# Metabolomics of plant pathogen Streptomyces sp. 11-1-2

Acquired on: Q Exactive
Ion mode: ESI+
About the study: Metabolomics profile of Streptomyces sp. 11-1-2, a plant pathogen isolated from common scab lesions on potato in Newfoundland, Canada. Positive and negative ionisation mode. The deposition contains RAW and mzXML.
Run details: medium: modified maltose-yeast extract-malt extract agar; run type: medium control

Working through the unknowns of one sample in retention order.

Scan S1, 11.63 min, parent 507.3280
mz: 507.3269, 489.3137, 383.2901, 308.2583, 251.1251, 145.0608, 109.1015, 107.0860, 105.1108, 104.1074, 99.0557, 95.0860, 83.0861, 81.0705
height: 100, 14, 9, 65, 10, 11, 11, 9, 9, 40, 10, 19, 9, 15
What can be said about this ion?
By mass alone: 145.0608 C5H9N2O3+, 109.1015 C8H13+, 107.0860 C8H11+, 104.1074 C5H14NO+, 99.0557 C4H7N2O+, 95.0860 C7H11+, 83.0861 C6H11+, 81.0705 C6H9+. Ranked ion formulas (unconfirmed): C24H47N2O9+ (82% of fragment height); C25H51N2O4S2+ (87% of fragment height). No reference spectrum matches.

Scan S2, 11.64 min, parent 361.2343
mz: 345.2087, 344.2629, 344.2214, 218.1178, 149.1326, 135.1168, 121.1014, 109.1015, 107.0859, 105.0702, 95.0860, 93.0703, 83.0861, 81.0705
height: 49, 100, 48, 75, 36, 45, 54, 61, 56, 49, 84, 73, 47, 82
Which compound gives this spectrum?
By mass alone: 149.1326 C11H17+, 135.1168 C10H15+, 121.1014 C9H13+, 109.1015 C8H13+, 107.0859 C8H11+, 105.0702 C8H9+, 95.0860 C7H11+, 93.0703 C7H9+, 83.0861 C6H11+, 81.0705 C6H9+. Formula: undetermined. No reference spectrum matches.

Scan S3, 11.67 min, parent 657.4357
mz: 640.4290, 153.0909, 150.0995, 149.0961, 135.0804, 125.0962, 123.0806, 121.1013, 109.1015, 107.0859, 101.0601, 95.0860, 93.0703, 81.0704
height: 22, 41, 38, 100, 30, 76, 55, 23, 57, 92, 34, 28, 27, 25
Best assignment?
[M+H]+ of C39H60O8; a weak lead is C=CC=CCCC1OC2CCC3(C)OC4C(O)CC5(C)OC(CCC=C(C)C(C)=CC=O)C(C)CC5OC4CC3OC2CCC1(C)O or something close to it.
Chance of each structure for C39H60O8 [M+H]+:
- C=CC=CCCC1OC2CCC3(C)OC4C(O)CC5(C)OC(CCC=C(C)C(C)=CC=O)C(C)CC5OC4CC3OC2CCC1(C)O, p=0.21
- C=CC=CCCC1CC(C)(O)CC2OC3CC4OC5CC(C)C(CCC=C(C)C(C)=CC=O)OC5(C)CC(O)C4OC3(C)CCC2O1, p=0.10
- not listed, p=0.69
Peak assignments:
- 81.0704: C6H9+
- 93.0703: C7H9+
- 95.0860: C7H11+
- 101.0601: C5H9O2+
- 107.0859: C8H11+
- 109.1015: C8H13+
- 121.1013: C9H13+
- 123.0806: C8H11O+
- 125.0962: C8H13O+
- 135.0804: C9H11O+
- 149.0961: C10H13O+
- 153.0909: C9H13O2+

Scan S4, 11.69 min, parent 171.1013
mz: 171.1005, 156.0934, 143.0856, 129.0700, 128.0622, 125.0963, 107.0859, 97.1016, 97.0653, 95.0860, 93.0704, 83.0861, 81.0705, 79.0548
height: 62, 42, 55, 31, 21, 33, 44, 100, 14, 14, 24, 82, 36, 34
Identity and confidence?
Losses from the precursor: CH2O2 to 125.0963, CH2O2 + H2O to 107.0859, C2H2O3 to 97.1016. By mass alone: 125.0963 C8H13O+, 107.0859 C8H11+, 97.1016 C7H13+, 97.0653 C6H9O+, 95.0860 C7H11+, 93.0704 C7H9+, 83.0861 C6H11+, 81.0705 C6H9+, 79.0548 C6H7+. Formula: undetermined. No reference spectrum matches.

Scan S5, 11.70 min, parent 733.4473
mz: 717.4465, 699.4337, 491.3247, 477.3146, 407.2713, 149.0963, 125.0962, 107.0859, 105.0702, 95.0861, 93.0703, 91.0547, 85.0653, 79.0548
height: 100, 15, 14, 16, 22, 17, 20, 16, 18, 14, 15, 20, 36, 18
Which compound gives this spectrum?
C39H66NaO11+; most likely C39H66O11 as [M+Na]+. No structure assigned. A better scan would help confirm this.
Peak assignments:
- 79.0548: C6H7+
- 85.0653: C5H9O+
- 91.0547: C7H7+
- 93.0703: C7H9+
- 95.0861: C7H11+
- 105.0702: C8H9+
- 107.0859: C8H11+
- 125.0962: C8H13O+
- 149.0963: C10H13O+

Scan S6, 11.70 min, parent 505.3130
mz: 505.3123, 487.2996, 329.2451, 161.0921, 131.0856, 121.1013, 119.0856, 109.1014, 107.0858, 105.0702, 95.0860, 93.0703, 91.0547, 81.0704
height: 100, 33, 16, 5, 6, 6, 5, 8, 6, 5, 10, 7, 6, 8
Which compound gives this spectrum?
By mass alone: 161.0921 C6H13N2O3+, 131.0856 C10H11+, 121.1013 C9H13+, 119.0856 C9H11+, 109.1014 C8H13+, 107.0858 C8H11+, 105.0702 C8H9+, 95.0860 C7H11+, 93.0703 C7H9+, 91.0547 C7H7+, 81.0704 C6H9+. Formula: undetermined. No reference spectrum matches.

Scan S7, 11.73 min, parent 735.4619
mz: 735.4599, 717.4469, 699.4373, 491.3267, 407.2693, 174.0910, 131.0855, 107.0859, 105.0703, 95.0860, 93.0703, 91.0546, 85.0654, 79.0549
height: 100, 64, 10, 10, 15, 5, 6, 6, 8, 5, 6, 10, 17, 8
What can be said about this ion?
By mass alone: 131.0855 C10H11+, 107.0859 C8H11+, 105.0703 C8H9+, 95.0860 C7H11+, 93.0703 C7H9+, 91.0546 C7H7+, 85.0654 C5H9O+. Formula: undetermined. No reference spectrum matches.

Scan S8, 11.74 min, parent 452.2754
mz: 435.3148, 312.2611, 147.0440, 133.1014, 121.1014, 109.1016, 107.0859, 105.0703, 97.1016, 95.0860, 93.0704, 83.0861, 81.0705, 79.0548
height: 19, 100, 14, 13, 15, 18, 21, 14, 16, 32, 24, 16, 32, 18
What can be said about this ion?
By mass alone: 133.1014 C10H13+, 121.1014 C9H13+, 109.1016 C8H13+, 107.0859 C8H11+, 105.0703 C8H9+, 97.1016 C7H13+, 95.0860 C7H11+, 93.0704 C7H9+, 83.0861 C6H11+, 81.0705 C6H9+, 79.0548 C6H7+. Formula: undetermined. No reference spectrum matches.
